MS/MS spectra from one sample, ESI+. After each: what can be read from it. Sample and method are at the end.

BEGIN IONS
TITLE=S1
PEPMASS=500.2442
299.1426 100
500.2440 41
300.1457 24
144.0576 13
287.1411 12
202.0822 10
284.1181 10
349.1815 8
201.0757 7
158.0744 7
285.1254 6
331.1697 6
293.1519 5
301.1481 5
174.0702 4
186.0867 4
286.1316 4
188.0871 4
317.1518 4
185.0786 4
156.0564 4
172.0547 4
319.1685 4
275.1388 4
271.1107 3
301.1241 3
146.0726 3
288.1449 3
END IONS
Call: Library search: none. Formula candidates: C23H38N3O7S+ (100% of fragment height). It comes off at 207 s.

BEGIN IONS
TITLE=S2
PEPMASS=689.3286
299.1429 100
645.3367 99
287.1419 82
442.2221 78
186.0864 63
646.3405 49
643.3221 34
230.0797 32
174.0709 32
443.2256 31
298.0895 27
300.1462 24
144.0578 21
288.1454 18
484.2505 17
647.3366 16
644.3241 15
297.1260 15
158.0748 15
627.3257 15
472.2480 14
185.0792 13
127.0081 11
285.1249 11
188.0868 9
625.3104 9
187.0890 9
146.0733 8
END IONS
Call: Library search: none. No formula scored well. Precursor loses CO2 to 645.3367, CH2O2 to 643.3221. It comes off at 208 s.

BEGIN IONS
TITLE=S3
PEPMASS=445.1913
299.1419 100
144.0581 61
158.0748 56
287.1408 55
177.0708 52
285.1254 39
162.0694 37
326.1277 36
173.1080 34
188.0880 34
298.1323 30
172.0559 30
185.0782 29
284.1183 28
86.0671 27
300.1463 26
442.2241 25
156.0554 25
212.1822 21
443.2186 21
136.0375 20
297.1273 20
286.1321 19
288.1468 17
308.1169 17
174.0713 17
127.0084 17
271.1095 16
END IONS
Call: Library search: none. No formula scored well. Low-mass fragments fit 156.0554 C9H6N3+. It comes off at 212 s.

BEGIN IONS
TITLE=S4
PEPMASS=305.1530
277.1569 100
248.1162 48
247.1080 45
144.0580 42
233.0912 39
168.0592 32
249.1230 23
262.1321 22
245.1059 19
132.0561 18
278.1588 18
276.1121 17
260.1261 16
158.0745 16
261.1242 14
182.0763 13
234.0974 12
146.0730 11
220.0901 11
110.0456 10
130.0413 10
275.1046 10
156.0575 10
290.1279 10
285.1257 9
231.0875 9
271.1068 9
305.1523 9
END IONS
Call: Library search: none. No formula scored well. Precursor loses CO to 277.1569. It comes off at 217 s.

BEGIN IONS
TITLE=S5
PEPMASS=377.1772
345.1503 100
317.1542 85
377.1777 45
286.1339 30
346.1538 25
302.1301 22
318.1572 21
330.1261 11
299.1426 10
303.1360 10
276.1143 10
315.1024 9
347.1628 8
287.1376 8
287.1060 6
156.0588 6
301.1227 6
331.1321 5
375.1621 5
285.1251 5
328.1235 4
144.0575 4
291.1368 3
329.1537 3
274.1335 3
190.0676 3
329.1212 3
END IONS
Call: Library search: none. No formula scored well. Precursor loses CH4O to 345.1503, C2H4O2 to 317.1542. It comes off at 220 s.

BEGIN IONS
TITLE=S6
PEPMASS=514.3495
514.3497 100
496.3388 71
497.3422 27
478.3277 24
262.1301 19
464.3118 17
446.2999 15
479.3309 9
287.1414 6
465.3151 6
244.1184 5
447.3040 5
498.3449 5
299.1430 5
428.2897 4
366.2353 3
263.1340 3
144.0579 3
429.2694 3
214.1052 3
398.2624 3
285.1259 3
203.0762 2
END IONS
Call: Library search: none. No formula scored well. Precursor loses H2O to 496.3388, 2 H2O to 478.3277. It comes off at 221 s.

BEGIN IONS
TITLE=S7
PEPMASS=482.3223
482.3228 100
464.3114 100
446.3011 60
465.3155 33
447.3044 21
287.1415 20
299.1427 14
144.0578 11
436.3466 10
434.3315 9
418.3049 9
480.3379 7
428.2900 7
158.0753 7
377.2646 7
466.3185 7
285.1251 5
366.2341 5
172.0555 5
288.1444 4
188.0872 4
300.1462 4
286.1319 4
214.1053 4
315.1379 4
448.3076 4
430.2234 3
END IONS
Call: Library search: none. No formula scored well. Precursor loses H2O to 464.3114, 2 H2O to 446.3011. It comes off at 227 s.

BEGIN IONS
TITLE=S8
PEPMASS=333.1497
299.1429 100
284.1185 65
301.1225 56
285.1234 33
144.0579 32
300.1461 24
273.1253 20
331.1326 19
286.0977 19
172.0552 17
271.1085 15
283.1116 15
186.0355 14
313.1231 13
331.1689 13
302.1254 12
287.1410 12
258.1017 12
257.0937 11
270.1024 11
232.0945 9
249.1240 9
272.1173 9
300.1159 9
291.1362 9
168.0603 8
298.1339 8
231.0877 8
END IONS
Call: Best ion formula, uncertain: C22H21O3+. It comes off at 229 s.

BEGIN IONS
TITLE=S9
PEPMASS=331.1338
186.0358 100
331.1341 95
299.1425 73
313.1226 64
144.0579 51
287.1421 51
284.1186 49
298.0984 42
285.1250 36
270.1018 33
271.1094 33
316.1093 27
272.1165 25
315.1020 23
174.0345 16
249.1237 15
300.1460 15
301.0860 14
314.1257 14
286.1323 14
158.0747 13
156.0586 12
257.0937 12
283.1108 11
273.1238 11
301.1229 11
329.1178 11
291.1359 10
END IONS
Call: Best ion formula, uncertain: C22H19O3+. It comes off at 230 s.

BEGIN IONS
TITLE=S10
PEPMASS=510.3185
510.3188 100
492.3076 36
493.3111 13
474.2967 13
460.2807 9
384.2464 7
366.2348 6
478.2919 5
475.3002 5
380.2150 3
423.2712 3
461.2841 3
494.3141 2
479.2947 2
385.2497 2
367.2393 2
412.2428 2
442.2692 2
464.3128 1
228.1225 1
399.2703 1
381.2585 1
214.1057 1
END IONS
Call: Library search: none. No formula scored well. Precursor loses H2O to 492.3076, CH4O to 478.2919, 2 H2O to 474.2967. It comes off at 245 s.

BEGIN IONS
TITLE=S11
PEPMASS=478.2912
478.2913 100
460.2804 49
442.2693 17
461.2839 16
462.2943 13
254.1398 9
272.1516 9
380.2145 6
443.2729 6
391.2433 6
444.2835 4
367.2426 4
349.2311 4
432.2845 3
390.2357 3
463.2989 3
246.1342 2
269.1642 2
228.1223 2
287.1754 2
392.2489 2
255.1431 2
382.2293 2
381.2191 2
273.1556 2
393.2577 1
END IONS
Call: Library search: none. No formula scored well. Precursor loses H2O to 460.2804, 2 H2O to 442.2693. It comes off at 246 s.

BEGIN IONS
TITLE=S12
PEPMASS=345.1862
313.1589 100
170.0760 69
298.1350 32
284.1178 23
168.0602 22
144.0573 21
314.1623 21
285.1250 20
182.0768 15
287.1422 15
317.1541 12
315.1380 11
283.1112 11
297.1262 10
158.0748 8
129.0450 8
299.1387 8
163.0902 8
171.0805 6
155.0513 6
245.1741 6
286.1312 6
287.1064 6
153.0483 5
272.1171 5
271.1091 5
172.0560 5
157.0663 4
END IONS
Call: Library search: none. No formula scored well. Precursor loses C2H4 to 317.1541, CH4O to 313.1589. Low-mass fragments fit 129.0450 C8H5N2+. It comes off at 255 s.

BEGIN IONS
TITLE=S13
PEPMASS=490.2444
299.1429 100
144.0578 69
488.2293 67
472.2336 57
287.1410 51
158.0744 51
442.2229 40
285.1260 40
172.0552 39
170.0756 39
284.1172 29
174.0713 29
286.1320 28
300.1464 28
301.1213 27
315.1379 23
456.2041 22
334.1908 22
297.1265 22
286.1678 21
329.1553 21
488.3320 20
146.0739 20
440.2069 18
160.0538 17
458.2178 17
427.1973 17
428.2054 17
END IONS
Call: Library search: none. No formula scored well. Precursor loses H2O to 472.2336, CH4O to 458.2178. It comes off at 258 s.

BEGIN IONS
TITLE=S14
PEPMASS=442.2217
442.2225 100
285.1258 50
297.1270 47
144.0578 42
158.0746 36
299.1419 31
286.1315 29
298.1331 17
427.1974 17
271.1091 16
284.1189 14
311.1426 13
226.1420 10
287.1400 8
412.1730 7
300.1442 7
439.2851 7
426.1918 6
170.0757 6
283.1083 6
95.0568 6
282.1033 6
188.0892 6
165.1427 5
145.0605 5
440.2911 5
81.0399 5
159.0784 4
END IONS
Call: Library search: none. No formula scored well. It comes off at 259 s.

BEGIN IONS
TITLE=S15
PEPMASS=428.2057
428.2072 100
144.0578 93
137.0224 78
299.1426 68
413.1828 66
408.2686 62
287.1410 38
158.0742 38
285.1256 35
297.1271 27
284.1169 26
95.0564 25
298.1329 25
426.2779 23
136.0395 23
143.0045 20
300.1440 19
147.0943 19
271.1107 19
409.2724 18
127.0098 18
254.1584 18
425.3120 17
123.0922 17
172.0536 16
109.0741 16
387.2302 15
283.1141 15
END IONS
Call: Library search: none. No formula scored well. Low-mass fragments fit 123.0922 C7H11N2+. It comes off at 268 s.

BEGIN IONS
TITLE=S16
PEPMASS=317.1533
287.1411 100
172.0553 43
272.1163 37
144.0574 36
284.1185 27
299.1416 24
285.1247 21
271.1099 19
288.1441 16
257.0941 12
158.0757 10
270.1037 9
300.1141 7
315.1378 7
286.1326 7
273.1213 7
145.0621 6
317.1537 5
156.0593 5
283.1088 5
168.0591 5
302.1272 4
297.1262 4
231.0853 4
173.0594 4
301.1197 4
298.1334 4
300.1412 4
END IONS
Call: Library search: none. No formula scored well. Precursor loses H2O to 299.1416, CH2O to 287.1411, C2H6O to 271.1099. It comes off at 271 s.

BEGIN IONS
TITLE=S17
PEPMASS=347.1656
315.1379 100 C22H19O2+
287.1415 38 C21H19O+
316.1412 19
272.1171 15
144.0576 13
157.0668 12
300.1128 10
158.0741 9
172.0550 9
288.1454 8
314.1299 8
182.0767 7
271.1097 7
257.0934 5
299.1062 5 C21H15O2+
158.0385 5
313.1222 5 C22H17O2+
231.0885 4
285.1252 4
273.1206 3
156.0593 3
183.0831 3
END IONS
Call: C23H23O3+; most likely C23H22O3 as [M+H]+. No structure assigned. It comes off at 272 s.
Ranked candidates for C23H22O3 [M+H]+: 0.43 COC(=O)c1ccccc1C=C1Cc2c(C)c3c(c(C)c2C1=O)CCC3 | 0.57 other

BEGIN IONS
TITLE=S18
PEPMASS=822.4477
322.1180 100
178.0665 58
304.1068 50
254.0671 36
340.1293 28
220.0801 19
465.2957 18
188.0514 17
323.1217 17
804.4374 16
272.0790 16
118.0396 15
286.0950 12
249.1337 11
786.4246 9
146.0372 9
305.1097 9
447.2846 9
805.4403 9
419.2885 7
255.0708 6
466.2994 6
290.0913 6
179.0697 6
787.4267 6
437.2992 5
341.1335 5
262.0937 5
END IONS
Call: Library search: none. No formula scored well. Precursor loses H2O to 804.4374. Low-mass fragments fit 118.0396 C6H4N3+. It comes off at 281 s.

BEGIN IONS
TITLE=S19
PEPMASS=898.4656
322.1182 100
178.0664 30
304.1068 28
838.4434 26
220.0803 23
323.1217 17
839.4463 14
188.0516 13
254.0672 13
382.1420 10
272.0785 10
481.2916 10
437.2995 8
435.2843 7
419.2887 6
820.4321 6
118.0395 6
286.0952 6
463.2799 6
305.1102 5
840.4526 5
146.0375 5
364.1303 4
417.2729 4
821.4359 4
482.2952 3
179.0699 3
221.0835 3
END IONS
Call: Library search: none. No formula scored well. Precursor loses C2H4O2 to 838.4434. Low-mass fragments fit 118.0395 C6H4N3+. It comes off at 286 s.

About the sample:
Study organism: Several mushrooms species
Mass spectrometer: impact HD
Extract: methanol
Setting: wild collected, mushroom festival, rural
Material: mushroom fruiting body tissue
Title: Mount Pisgah Mushrooms 2019 Samples
